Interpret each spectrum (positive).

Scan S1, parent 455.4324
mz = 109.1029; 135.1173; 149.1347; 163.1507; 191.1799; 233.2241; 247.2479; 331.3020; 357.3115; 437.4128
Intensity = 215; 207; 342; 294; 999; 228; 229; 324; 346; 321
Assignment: Small ions: 135.1173 C10H15+. No formula scored well. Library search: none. RT = 18.8 min

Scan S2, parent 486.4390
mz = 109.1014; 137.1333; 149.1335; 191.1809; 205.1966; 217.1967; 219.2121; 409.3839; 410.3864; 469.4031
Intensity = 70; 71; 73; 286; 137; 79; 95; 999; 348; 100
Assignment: Small ions: 149.1335 C11H17+, 137.1333 C10H17+. Tentative formulas, best first: C31H56N3O+ 0.16. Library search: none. RT = 18.8 min

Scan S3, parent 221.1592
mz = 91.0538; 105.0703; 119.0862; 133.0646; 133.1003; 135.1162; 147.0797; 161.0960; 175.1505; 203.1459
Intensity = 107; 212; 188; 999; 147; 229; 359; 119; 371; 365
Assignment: No formula scored well. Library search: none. RT = 18.9 min

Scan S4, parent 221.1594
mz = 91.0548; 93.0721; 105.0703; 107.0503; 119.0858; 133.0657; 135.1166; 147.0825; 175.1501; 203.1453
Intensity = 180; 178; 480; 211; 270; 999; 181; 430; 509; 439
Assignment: No formula scored well. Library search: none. RT = 18.9 min

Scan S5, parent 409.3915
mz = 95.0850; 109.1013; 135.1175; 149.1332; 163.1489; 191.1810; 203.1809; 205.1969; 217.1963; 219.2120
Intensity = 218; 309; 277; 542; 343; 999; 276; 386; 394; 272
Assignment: Small ions: 163.1489 C12H19+, 149.1332 C11H17+, 135.1175 C10H15+. No formula scored well. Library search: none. RT = 18.9 min

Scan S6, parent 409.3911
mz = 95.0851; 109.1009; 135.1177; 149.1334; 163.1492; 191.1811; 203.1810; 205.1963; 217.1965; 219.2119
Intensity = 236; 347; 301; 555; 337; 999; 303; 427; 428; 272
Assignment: Small ions: 163.1492 C12H19+, 149.1334 C11H17+, 135.1177 C10H15+. No formula scored well. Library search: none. RT = 18.9 min

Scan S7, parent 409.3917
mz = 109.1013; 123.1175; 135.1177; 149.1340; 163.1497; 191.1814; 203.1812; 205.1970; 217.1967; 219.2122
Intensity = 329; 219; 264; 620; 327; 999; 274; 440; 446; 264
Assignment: Small ions: 163.1497 C12H19+, 149.1340 C11H17+, 135.1177 C10H15+, 123.1175 C9H15+. No formula scored well. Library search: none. RT = 18.9 min

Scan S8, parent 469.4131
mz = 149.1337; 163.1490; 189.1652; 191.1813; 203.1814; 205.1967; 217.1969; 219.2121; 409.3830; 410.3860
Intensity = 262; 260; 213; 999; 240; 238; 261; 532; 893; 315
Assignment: Small ions: 163.1490 C12H19+, 149.1337 C11H17+. Tentative formulas, best first: C31H53N2O+ 0.45. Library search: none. RT = 18.9 min

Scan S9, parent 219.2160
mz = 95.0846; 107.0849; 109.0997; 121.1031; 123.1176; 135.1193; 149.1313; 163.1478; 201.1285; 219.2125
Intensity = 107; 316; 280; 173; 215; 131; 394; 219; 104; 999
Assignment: No formula scored well. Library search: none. RT = 19.0 min

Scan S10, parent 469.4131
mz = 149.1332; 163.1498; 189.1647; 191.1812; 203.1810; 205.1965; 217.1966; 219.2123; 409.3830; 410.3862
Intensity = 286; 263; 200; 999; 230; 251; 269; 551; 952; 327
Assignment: Small ions: 149.1332 C11H17+. Tentative formulas, best first: C31H53N2O+ 0.40. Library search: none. RT = 19.0 min

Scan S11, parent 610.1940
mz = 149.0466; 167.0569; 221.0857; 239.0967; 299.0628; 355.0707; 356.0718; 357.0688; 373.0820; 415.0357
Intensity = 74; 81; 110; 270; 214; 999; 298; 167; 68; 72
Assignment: Reads as siloxane background ion. RT = 19.0 min

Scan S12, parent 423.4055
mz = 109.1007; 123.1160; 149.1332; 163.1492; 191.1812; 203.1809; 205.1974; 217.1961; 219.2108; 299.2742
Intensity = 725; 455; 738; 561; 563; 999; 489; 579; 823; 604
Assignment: Small ions: 163.1492 C12H19+, 149.1332 C11H17+. No formula scored well. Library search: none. RT = 19.0 min

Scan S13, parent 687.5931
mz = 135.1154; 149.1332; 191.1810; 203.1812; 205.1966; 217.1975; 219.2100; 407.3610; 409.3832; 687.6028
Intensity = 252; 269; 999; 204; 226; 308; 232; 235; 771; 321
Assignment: Small ions: 149.1332 C11H17+. No formula scored well. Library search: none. RT = 19.0 min

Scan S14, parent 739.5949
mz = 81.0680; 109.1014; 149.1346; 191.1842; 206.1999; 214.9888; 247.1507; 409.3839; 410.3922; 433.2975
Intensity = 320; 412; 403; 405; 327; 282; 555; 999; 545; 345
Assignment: No formula scored well. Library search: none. RT = 19.0 min

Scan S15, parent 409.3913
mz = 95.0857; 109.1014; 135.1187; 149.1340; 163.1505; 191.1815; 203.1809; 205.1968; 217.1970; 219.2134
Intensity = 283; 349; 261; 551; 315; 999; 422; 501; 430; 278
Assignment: The ion at 205.1968 would be the monomer if this is a proton-bound dimer. Small ions: 149.1340 C11H17+. No formula scored well. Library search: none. RT = 19.0 min

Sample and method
Sample origin: Euphorbia amygdaloides
MS platform: Maxis II q-TOF
Preparation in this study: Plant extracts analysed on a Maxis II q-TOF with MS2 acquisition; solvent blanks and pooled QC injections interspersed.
Run details: material: stem
Title: Various plant parts
